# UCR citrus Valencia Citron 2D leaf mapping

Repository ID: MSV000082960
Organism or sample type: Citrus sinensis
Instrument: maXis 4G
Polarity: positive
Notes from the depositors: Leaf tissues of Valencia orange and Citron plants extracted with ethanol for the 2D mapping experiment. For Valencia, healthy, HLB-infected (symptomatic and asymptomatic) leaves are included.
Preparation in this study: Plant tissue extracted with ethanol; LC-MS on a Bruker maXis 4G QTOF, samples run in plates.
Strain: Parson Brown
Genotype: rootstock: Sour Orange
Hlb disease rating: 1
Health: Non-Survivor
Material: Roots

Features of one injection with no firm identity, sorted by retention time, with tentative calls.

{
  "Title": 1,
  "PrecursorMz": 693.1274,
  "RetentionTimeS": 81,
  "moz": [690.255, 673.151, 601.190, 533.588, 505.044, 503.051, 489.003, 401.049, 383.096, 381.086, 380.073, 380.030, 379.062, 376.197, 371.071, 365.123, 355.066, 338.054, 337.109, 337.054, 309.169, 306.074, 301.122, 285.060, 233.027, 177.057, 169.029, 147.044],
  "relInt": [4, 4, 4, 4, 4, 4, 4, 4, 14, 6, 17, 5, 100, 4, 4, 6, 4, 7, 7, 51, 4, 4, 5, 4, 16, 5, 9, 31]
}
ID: Ranked ion formulas (unconfirmed): C34H29O14S+ (score 0.17, explains 94%).

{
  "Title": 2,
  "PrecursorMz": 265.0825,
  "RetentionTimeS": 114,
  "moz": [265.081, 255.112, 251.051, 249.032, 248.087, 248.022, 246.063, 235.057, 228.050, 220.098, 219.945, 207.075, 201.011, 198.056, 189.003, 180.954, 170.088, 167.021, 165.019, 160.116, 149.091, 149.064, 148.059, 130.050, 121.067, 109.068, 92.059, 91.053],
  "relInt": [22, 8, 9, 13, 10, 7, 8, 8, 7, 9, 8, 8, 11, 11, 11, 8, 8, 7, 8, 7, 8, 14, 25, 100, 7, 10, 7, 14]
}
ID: Ion formula probably C15H14NaO3+. This ion alone may not settle the call. Some main peaks are unassigned, so the spectrum may be mixed.

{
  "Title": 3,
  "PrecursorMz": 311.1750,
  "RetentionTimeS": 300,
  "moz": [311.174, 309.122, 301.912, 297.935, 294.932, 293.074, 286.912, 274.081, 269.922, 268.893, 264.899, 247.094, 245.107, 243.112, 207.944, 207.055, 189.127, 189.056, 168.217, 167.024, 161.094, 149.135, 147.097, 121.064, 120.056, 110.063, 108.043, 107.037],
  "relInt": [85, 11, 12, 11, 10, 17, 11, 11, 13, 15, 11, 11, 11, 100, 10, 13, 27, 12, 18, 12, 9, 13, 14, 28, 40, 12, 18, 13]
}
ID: Likely formula C19H22N2O2 ([M+H]+, ion C19H23N2O2+).
Peak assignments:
- m/z 108.043 C6H6NO+
- m/z 121.064 C8H9O+
- m/z 189.127 C13H17O+
- m/z 243.112 C14H15N2O2+
- m/z 245.107 C17H13N2+
- m/z 311.174 C19H23N2O2+ precursor

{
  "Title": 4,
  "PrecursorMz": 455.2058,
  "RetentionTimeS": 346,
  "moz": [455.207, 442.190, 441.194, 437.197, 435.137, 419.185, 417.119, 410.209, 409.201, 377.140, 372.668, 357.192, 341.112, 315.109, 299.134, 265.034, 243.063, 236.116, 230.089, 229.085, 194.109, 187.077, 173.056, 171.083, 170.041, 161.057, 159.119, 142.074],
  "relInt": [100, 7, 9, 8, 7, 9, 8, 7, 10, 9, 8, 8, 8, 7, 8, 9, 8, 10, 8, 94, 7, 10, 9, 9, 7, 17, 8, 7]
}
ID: Ion formula probably C26H31O7+.
Peak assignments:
- m/z 229.085 C14H13O3+
- m/z 243.063 C14H11O4+
- m/z 265.034 C12H9O7+
- m/z 377.140 C23H21O5+
- m/z 409.201 C25H29O5+
- m/z 419.185 C26H27O5+
- m/z 437.197 C26H29O6+
- m/z 441.194 C25H29O7+
- m/z 455.207 C26H31O7+ precursor

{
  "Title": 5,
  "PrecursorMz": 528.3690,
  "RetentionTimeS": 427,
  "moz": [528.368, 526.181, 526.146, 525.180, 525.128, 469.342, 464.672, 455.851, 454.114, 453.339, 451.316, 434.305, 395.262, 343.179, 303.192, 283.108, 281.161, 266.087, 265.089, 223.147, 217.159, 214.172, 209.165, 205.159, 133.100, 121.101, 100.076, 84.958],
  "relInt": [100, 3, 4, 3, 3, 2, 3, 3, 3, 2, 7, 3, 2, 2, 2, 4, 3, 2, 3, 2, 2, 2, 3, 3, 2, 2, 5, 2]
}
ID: Neutral losses: C2H5NO2 to 453.339. By mass alone: 121.101 C9H13+.

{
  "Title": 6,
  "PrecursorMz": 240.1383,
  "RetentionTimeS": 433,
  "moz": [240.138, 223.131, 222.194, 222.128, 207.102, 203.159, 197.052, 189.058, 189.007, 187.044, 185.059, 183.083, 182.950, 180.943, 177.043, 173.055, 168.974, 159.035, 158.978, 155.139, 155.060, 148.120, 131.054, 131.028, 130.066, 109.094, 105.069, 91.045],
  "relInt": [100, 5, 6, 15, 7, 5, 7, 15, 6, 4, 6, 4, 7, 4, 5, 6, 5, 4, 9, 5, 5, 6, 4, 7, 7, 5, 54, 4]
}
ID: Likely formula C16H17NO ([M+H]+, ion C16H18NO+).

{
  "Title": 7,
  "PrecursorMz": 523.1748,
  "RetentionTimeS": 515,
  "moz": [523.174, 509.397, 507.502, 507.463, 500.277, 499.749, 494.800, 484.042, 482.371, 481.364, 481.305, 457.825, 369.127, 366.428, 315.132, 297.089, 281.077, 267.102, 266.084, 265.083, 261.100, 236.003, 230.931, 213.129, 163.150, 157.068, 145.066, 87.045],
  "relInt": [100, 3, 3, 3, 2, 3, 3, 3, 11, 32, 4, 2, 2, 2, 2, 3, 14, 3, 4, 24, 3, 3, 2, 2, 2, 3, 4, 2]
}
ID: By mass alone: 87.045 C4H7O2+.

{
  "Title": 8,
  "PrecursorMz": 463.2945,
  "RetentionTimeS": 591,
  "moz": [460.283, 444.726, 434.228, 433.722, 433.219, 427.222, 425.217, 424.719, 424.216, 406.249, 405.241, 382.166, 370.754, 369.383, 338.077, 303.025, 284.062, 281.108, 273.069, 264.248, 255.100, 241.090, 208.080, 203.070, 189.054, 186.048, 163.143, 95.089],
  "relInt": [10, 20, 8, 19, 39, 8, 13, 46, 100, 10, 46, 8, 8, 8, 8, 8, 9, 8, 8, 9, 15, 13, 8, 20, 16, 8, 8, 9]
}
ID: No annotation.

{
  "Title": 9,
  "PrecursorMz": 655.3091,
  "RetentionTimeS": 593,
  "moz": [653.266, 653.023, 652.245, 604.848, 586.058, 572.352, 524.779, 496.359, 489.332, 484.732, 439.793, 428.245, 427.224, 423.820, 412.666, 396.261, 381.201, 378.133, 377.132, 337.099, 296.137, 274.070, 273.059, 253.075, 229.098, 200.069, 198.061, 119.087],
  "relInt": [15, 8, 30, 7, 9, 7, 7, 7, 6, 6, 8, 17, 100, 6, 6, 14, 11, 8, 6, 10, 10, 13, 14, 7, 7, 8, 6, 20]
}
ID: Ranked ion formulas (unconfirmed): C29H52O14P+ (score 0.22, explains 62%).

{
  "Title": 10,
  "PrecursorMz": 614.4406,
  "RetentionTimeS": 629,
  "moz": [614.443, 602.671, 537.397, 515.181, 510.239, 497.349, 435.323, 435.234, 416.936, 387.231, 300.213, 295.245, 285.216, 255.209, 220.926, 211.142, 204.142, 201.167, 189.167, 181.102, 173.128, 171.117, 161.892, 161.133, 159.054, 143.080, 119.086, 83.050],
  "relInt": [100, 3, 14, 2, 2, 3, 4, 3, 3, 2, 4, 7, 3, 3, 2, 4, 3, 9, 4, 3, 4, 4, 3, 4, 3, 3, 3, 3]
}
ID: By mass alone: 171.117 C13H15+, 161.133 C12H17+, 119.086 C9H11+, 83.050 C5H7O+.

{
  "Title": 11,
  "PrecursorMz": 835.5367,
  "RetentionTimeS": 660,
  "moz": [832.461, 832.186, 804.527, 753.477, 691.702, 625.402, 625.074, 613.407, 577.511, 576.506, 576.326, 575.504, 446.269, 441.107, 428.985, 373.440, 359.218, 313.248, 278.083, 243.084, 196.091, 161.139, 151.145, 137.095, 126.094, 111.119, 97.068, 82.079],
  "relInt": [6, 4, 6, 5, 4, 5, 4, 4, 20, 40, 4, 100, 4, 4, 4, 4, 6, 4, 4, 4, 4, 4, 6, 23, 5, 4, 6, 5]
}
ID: Likely the lipid PI 34:2 (C43H79O13P, [M+H]+).
Peak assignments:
- m/z 137.095 C9H13O+
- m/z 575.504 C37H67O4+
- m/z 625.402 C31H62O10P+

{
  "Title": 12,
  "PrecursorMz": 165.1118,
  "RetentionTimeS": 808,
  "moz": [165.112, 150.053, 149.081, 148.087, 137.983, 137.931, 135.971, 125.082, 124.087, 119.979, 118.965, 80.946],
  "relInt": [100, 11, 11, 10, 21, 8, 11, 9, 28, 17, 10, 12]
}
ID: Ion formula probably C8H13N4+. This scan alone may not settle the call.
